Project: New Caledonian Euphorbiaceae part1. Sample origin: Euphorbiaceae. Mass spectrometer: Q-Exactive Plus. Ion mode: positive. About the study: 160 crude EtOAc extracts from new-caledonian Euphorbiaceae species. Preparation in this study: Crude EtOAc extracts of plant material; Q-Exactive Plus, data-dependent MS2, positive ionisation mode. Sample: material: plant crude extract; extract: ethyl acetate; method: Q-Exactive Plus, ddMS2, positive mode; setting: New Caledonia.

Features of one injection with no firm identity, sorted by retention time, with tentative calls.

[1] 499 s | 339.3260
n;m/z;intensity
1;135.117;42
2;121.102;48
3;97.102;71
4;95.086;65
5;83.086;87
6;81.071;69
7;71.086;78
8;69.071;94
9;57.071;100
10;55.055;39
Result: Small ions: 135.117 C10H15+, 97.102 C7H13+, 95.086 C7H11+.

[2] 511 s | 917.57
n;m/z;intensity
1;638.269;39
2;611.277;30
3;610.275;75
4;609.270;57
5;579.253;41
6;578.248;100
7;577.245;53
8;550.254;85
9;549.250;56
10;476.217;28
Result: Unknown.

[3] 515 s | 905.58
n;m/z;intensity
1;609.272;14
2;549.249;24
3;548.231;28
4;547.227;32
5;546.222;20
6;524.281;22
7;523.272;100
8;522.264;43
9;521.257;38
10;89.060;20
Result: Small ions: 89.060 C4H9O2+.
